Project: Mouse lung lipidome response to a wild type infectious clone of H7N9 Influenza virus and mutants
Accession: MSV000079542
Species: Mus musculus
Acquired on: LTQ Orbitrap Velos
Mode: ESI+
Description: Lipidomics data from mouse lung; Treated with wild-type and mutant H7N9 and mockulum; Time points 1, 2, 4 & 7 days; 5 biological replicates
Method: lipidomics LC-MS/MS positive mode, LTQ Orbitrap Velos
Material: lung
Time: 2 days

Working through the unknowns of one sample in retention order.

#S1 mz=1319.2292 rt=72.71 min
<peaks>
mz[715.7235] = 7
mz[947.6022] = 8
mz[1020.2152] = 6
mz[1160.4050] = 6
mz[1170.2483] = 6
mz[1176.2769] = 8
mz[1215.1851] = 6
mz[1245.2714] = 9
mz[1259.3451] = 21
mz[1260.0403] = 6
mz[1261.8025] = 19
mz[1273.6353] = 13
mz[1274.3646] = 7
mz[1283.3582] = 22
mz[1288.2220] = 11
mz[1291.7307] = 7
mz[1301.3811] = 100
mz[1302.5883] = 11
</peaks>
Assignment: Tentative composition C90H160NO4+. This ion alone may not settle the call.

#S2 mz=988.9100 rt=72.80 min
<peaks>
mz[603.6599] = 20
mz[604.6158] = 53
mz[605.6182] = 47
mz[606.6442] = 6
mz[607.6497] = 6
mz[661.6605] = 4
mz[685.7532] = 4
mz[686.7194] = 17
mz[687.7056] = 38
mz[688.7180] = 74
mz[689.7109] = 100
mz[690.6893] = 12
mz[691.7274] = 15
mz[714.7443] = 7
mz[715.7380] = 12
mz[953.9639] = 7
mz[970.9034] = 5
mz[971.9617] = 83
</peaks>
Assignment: Tentative composition C63H120NO6+. The selected precursor is its M+2 isotope peak.

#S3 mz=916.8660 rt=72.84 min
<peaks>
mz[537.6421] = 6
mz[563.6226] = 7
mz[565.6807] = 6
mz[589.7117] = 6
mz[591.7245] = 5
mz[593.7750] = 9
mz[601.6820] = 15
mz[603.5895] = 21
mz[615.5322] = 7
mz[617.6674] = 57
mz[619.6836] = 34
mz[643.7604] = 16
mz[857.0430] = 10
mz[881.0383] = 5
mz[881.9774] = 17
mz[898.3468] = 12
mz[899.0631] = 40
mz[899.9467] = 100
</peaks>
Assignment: Tentative composition C59H114NO5+. A better scan would help confirm this.

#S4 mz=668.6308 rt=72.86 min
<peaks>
mz[227.1656] = 5
mz[287.3109] = 3
mz[351.2422] = 4
mz[369.3716] = 100 [C24H49O2+]
mz[493.9246] = 3
mz[508.3334] = 3
mz[518.3427] = 5
mz[537.6014] = 3
mz[565.3047] = 4
mz[566.5312] = 6
mz[573.5581] = 5 [C39H73O2+ (loss of C6H9N)]
mz[587.6891] = 5
mz[594.4353] = 6
mz[608.5411] = 4
mz[610.4153] = 9
mz[623.6237] = 6
mz[650.6334] = 23
mz[651.5728] = 20
</peaks>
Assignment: Tentative composition C45H82NO2+. Estimated probability 0.52.

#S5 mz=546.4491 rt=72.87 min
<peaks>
mz[403.3777] = 3
mz[447.3601] = 100 [C32H47O+ (loss of C2H13NO3)]
mz[470.3773] = 2
mz[472.3777] = 2
mz[483.3655] = 7
mz[486.4453] = 2
mz[488.3520] = 5
mz[511.4463] = 4
mz[527.8070] = 6
mz[528.4821] = 23
mz[529.4092] = 34
</peaks>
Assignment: Tentative composition C34H60NO4+. Estimated probability 0.80.

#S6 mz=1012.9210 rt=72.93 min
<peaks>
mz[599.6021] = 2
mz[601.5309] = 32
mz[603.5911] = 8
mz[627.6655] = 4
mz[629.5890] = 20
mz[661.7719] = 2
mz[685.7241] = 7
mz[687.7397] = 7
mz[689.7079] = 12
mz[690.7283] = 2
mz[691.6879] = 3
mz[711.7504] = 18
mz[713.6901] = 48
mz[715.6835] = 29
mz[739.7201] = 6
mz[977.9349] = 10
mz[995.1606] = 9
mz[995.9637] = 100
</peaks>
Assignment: Tentative composition C65H122NO6+.

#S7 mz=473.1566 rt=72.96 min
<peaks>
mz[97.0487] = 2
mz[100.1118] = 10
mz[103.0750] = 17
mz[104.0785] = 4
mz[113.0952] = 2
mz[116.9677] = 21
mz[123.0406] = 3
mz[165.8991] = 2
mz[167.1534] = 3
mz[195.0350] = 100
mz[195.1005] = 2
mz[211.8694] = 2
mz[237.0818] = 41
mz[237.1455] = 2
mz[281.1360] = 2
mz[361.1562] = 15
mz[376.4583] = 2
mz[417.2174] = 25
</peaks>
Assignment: Fragments with one fitting formula: 103.0750 C5H11O2+, 100.1118 C6H14N+. No confident formula. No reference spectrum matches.

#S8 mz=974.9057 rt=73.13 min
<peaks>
mz[575.5914] = 7
mz[577.5524] = 6 [C38H73O3+]
mz[578.5792] = 7
mz[603.5460] = 26
mz[604.5513] = 47 [C35H74NO6+]
mz[605.5638] = 8
mz[606.6743] = 10
mz[673.6765] = 8
mz[674.6930] = 16
mz[675.6866] = 45
mz[676.6597] = 100 [C44H86NO3+]
mz[677.6505] = 8
mz[678.7147] = 13
mz[701.6488] = 7
mz[702.6915] = 16
mz[704.7760] = 6
mz[958.1071] = 6
mz[958.9440] = 31
</peaks>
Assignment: Tentative composition C62H120NO6+. Class: Glycerolipids. Estimated probability 0.89.

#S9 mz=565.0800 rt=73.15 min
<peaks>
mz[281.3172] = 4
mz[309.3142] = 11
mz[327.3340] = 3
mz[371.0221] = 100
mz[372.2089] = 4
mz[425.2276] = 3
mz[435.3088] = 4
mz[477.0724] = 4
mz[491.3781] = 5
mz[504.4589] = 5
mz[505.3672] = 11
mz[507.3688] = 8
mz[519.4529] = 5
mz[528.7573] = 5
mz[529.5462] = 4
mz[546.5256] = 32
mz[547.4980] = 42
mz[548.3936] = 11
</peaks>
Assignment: Tentative composition C16H27N2O16P2+.

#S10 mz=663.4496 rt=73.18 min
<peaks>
mz[439.2018] = 14 [C26H32O4P+]
mz[495.2641] = 100 [C30H40O4P+]
mz[551.3265] = 64 [C34H48O4P+]
mz[607.3889] = 16 [C38H56O4P+ (loss of C4H8)]
</peaks>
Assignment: Likely Tris(2,4-di-tert-butylphenyl)phosphate, CC(C)(C)c1ccc(OP(=O)(Oc2ccc(C(C)(C)C)cc2C(C)(C)C)Oc2ccc(C(C)(C)C)cc2C(C)(C)C)c(C(C)(C)C)c1 (C42H63O4P, [M+H]+). Class: Organic phosphoric acids and derivatives. Estimated probability 0.80.
Possible structures for C42H63O4P [M+H]+ (probability): 0.80 Tris(2,4-di-tert-butylphenyl)phosphate, CC(C)(C)c1ccc(OP(=O)(Oc2ccc(C(C)(C)C)cc2C(C)(C)C)Oc2ccc(C(C)(C)C)cc2C(C)(C)C)c(C(C)(C)C)c1 | 0.04 tris(3,5-ditert-butylphenyl) phosphate, CC(C)(C)c1cc(OP(=O)(Oc2cc(C(C)(C)C)cc(C(C)(C)C)c2)Oc2cc(C(C)(C)C)cc(C(C)(C)C)c2)cc(C(C)(C)C)c1 | 0.16 not listed

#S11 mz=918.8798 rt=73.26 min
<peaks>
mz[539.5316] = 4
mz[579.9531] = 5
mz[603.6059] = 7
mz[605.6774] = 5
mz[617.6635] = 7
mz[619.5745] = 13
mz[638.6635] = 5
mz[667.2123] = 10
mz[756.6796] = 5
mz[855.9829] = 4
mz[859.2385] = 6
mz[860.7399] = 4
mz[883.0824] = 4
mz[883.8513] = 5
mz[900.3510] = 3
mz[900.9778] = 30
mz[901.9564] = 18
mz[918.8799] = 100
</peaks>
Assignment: Tentative composition C59H116NO5+. A better scan would help confirm this.

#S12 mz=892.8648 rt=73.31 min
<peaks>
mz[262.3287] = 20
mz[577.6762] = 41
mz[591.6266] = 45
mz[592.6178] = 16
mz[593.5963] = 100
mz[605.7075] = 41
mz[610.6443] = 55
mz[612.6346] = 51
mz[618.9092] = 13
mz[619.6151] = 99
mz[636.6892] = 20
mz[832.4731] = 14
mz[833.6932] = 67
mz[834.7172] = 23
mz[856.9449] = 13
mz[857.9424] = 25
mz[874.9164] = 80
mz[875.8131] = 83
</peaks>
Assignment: Tentative composition C57H114NO5+.

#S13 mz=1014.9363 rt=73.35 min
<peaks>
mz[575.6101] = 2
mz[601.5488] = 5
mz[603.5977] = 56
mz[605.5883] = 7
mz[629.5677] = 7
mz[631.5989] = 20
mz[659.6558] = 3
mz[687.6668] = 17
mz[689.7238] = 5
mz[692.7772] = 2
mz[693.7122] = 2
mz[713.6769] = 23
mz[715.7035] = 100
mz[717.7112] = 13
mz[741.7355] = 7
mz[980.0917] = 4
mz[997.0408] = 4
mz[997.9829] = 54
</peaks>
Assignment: Tentative composition C65H124NO6+.

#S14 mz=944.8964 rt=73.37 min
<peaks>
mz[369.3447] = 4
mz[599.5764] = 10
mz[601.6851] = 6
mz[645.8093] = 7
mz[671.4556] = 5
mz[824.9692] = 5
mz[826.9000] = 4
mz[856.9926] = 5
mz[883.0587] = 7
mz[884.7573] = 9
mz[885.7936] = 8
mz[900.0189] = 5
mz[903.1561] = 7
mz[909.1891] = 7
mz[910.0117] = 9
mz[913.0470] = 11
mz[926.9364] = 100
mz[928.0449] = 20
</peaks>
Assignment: Tentative composition C61H118NO5+. A better scan would help confirm this.

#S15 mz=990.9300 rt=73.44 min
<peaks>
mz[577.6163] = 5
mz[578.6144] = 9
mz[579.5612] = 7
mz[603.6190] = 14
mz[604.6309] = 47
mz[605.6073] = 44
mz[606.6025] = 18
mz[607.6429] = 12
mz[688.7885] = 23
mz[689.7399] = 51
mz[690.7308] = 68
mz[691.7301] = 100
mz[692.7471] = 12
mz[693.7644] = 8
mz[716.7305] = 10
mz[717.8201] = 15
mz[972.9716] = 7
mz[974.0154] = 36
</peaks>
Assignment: Tentative composition C63H122NO6+. The selected precursor is its M+2 isotope peak.

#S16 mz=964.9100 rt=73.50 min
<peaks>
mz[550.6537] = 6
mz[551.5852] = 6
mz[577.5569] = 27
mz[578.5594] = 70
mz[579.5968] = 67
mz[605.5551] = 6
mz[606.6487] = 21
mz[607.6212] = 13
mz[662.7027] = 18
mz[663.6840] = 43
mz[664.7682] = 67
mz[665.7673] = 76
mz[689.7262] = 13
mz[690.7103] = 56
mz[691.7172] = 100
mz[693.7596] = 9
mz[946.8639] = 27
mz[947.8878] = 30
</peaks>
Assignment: Tentative composition C61H120NO6+. The selected precursor is its M+2 isotope peak.

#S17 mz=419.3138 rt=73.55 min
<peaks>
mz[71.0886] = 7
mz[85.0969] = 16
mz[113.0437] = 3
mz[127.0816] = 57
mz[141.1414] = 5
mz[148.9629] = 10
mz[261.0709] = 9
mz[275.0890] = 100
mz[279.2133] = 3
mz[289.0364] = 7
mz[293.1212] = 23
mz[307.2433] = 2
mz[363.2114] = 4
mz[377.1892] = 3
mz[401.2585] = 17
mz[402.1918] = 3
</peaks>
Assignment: The ion is C26H43O4+. A better scan would help confirm this. Some main peaks are unassigned, so the spectrum may be mixed.

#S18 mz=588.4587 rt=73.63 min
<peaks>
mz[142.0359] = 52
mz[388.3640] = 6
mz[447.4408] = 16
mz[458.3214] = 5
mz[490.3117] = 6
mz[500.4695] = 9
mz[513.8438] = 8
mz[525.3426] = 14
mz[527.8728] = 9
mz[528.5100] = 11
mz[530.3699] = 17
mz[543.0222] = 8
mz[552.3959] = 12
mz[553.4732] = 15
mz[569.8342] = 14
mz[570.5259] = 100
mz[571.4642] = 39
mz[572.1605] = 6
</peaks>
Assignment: Tentative composition C36H62NO5+. A better scan would help confirm this.

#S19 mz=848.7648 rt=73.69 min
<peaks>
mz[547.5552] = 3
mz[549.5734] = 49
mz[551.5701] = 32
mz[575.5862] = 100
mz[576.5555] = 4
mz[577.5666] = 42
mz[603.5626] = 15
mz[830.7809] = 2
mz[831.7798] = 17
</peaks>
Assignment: The ion is C53H102NO6+. A better scan would help confirm this.

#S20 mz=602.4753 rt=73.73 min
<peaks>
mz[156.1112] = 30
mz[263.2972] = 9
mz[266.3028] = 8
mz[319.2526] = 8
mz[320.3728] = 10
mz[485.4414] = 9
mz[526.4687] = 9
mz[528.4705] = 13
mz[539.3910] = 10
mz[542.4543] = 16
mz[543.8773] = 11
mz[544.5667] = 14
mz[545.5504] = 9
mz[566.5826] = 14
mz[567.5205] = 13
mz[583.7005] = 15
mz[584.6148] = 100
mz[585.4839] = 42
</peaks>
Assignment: Tentative composition C37H64NO5+. A better scan would help confirm this.

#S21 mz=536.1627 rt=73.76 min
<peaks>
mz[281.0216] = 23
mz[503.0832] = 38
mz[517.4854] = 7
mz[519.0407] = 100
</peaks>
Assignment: Likely siloxane background ion. A better scan would help confirm this. Estimated probability 0.93.

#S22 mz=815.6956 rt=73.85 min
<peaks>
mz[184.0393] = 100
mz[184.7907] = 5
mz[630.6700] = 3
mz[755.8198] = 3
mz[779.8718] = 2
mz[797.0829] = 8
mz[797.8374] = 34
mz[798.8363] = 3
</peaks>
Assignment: Tentative composition C47H96N2O6P+. A better scan would help confirm this.

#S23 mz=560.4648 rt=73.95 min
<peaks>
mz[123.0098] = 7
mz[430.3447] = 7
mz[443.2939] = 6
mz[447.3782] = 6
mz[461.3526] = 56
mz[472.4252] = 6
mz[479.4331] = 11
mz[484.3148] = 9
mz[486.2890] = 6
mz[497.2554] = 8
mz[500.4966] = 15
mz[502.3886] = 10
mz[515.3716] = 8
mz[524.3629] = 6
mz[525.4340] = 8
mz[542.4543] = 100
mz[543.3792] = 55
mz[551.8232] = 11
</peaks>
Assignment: Tentative composition C35H62NO4+.

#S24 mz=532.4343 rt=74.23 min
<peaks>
mz[142.1677] = 3
mz[183.1208] = 4
mz[397.3378] = 4
mz[402.4046] = 4
mz[403.4303] = 7 [C29H55+]
mz[433.3469] = 27 [C31H45O+ (loss of C2H13NO3)]
mz[458.4831] = 4
mz[469.3008] = 13
mz[472.4384] = 11
mz[474.4911] = 8
mz[486.5721] = 4
mz[487.4718] = 13
mz[490.4460] = 4
mz[496.4749] = 5
mz[497.3062] = 13
mz[514.4596] = 66
mz[515.4313] = 100 [C33H57NO3+•]
mz[516.2757] = 4
</peaks>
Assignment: Tentative composition C33H58NO4+. Estimated probability 0.56.

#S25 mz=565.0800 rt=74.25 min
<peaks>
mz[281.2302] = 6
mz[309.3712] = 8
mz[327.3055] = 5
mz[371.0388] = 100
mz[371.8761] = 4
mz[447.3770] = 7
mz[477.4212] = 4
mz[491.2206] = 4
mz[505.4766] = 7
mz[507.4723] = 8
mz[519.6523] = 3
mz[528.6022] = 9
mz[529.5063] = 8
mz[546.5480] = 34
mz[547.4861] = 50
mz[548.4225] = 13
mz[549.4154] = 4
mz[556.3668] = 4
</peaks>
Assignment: Tentatively dTDP-D-glucose, Cc1cn(C2CC(O)C(COP(=O)(O)OP(=O)(O)OC3OC(CO)C(O)C(O)C3O)O2)c(=O)[nH]c1=O or a related isomer (C16H26N2O16P2, [M+H]+). A better scan would help confirm this. Estimated probability 0.53.
Possible structures for C16H26N2O16P2 [M+H]+ (probability): 0.53 dTDP-D-glucose, Cc1cn(C2CC(O)C(COP(=O)(O)OP(=O)(O)OC3OC(CO)C(O)C(O)C3O)O2)c(=O)[nH]c1=O | 0.47 not listed
